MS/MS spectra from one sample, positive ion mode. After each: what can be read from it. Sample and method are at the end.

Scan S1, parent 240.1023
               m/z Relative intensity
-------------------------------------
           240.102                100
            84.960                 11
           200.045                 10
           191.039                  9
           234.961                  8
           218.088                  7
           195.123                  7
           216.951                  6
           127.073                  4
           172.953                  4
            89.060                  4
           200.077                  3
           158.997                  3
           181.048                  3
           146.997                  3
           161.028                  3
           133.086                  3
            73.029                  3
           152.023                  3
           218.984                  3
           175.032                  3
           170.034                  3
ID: Low-mass fragments fit 133.086 C6H13O3+, 89.060 C4H9O2+, 73.029 C3H5O2+. Retention 28 s.

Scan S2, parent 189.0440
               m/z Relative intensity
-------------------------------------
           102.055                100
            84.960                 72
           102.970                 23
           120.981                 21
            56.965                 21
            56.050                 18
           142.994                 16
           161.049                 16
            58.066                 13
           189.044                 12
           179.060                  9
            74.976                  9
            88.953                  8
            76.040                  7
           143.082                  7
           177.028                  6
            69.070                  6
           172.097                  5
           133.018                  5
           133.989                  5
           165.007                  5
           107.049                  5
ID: Precursor loses CO to 161.049, C5H8 to 120.981. Low-mass fragments fit 102.055 C4H8NO2+, 76.040 C2H6NO2+, 69.070 C5H9+, 58.066 C3H8N+, 56.050 C3H6N+. Retention 32 s.

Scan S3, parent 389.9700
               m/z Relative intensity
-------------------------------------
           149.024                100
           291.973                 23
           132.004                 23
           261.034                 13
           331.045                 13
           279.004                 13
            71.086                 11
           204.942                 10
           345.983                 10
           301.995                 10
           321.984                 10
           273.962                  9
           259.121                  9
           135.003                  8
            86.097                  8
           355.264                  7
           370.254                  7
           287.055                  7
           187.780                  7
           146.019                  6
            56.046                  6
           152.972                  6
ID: Low-mass fragments fit 86.097 C5H12N+, 71.086 C5H11+. Retention 50 s.

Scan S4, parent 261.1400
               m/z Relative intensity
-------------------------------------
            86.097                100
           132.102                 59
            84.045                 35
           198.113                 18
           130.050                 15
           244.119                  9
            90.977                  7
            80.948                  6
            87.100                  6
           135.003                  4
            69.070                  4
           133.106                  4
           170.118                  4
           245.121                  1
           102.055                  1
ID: Low-mass fragments fit 132.102 C6H14NO2+, 86.097 C5H12N+, 84.045 C4H6NO+. Retention 54 s.

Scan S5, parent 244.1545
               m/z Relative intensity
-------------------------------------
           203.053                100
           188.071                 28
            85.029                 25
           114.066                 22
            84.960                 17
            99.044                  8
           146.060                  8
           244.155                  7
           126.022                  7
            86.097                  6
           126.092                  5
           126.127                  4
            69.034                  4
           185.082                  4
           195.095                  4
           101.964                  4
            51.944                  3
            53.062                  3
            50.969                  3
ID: Tentative composition C12H22NO4+. This spectrum alone may not be enough to confirm it. Much of the strong signal is not assigned to this ion. Retention 73 s.

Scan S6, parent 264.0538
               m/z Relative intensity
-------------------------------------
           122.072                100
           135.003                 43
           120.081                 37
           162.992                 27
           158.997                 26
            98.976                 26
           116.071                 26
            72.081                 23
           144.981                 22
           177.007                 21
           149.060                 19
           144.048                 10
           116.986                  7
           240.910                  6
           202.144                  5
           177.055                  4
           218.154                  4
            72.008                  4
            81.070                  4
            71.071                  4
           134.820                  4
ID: Low-mass fragments fit 122.072 C6H8N3+, 120.081 C8H10N+, 116.071 C5H10NO2+, 72.081 C4H10N+. Retention 101 s.

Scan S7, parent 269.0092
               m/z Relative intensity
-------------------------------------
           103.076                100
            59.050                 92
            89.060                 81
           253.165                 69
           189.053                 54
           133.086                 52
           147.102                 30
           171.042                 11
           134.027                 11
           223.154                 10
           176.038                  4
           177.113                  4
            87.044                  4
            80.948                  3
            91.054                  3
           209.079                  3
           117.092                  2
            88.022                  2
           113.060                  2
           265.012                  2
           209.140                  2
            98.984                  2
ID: Precursor loses SO3 to 189.053. Low-mass fragments fit 89.060 C4H9O2+, 59.050 C3H7O+. Ranked ion formulas (unconfirmed): C6H14KO7S+, score 0.09. Retention 102 s.

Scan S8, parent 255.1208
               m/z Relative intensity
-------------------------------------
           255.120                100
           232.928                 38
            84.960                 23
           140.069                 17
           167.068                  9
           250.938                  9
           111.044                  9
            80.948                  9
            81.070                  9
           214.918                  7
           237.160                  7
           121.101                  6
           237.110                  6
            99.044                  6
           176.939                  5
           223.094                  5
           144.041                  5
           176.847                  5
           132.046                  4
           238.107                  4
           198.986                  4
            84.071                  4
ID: Precursor loses H2O to 237.110, CH4O to 223.094. Low-mass fragments fit 99.044 C5H7O2+, 81.070 C6H9+. Retention 113 s.

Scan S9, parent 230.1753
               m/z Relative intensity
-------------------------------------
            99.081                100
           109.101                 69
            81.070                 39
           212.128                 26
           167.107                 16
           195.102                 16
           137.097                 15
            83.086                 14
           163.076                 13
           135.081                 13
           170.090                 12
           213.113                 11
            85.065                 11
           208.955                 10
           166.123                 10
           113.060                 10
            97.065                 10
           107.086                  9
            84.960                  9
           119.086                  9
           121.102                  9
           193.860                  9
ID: Ion C12H24NO3+, likely [M+H]+ of C12H23NO3; structure open. (p = 0.79). Retention 131 s.
Fragment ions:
81.070: C6H9+
83.086: C6H11+
85.065: C5H9O+
97.065: C6H9O+
99.081: C6H11O+
107.086: C8H11+
109.101: C8H13+
113.060: C6H9O2+
119.086: C9H11+
121.102: C9H13+
135.081: C9H11O+ loss of C3H13NO2
137.097: C9H13O+ loss of C3H11NO2
166.123: C10H16NO+ loss of C2H8O2
167.107: C10H15O2+ loss of C2H9NO

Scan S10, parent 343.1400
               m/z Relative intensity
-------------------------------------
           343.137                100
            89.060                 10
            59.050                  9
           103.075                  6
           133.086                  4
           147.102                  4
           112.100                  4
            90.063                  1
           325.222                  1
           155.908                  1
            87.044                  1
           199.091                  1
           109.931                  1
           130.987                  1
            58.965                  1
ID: Ranked ion formulas (unconfirmed): C17H19N4O4+, score 0.68. The first would be C17H18N4O4 as [M+H]+. If C17H19N4O4+: fragment formulas: 103.075 C5H11O2+, 87.044 C4H7O2+, 59.050 C3H7O+. Retention 141 s.

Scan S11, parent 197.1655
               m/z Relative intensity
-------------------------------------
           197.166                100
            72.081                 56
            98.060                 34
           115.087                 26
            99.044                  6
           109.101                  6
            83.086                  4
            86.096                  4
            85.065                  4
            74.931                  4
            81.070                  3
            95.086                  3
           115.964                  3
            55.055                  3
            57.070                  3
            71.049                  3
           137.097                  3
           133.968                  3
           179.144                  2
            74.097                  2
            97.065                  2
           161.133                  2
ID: Ion C11H21N2O+, likely [M+H]+ of C11H20N2O; structure open. (p = 0.85). Retention 197 s.
Fragment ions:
55.055: C4H7+
57.070: C4H9+
71.049: C4H7O+
72.081: C4H10N+
74.097: C4H12N+
81.070: C6H9+
83.086: C6H11+
85.065: C5H9O+
86.096: C5H12N+
95.086: C7H11+
97.065: C6H9O+
98.060: C5H8NO+ loss of C6H13N
109.101: C8H13+ loss of C3H8N2O
115.087: C5H11N2O+ loss of C6H10
137.097: C9H13O+ loss of C2H8N2
197.166: C11H21N2O+ precursor
Chance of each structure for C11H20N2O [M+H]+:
N-cyclohexyl-1-pyrrolidinecarboxamide, O=C(NC1CCCCC1)N1CCCC1: 10%
something else: 90%

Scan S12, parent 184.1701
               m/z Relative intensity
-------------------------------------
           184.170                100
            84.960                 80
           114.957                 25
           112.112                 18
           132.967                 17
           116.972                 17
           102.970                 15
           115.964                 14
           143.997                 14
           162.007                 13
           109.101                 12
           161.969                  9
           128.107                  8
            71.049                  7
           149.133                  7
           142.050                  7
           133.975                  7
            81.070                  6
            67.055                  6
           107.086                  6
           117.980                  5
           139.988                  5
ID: Tentative composition C11H22NO+. This ion alone may not settle the call. Much of the strong signal is not assigned to this ion. Retention 234 s.

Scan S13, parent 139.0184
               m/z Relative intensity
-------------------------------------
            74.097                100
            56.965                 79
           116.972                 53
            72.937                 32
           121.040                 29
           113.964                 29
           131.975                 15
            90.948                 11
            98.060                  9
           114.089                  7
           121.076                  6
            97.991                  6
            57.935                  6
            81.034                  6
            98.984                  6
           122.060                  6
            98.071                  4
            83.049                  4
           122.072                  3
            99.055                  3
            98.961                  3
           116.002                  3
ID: Unknown. Retention 278 s.

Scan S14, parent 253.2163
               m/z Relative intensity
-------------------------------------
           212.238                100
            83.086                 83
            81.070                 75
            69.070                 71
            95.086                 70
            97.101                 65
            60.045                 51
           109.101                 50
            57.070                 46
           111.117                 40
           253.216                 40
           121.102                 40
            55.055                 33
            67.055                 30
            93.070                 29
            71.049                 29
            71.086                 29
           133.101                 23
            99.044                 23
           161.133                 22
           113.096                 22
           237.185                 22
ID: Ion formula C16H29O2+; adduct and structure open. Likely class: Fatty Acyls. (p = 1.00). Retention 284 s.
Fragment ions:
55.055: C4H7+
57.070: C4H9+
67.055: C5H7+
69.070: C5H9+
71.049: C4H7O+
71.086: C5H11+
81.070: C6H9+
83.086: C6H11+
93.070: C7H9+
95.086: C7H11+
97.101: C7H13+
99.044: C5H7O2+
109.101: C8H13+
111.117: C8H15+
113.096: C7H13O+
121.102: C9H13+
133.101: C10H13+
237.185: C15H25O2+ loss of CH4
253.216: C16H29O2+ precursor

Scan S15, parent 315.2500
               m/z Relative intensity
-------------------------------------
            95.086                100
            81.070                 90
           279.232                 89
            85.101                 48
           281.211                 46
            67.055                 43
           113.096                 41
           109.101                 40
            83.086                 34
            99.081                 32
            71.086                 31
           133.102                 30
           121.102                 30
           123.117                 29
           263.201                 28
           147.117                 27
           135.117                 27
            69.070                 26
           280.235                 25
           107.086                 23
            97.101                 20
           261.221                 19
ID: Low-mass fragments fit 113.096 C7H13O+, 109.101 C8H13+, 107.086 C8H11+, 99.081 C6H11O+, 97.101 C7H13+, 95.086 C7H11+, 85.101 C6H13+, 83.086 C6H11+, 81.070 C6H9+, 71.086 C5H11+, 69.070 C5H9+, 67.055 C5H7+. Retention 287 s.

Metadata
Organism or sample type: Mus musculus
Acquired on: Q Exactive
Study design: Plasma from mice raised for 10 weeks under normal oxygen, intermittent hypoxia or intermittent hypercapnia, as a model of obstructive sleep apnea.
Material: blood plasma
Time: 10 weeks
Data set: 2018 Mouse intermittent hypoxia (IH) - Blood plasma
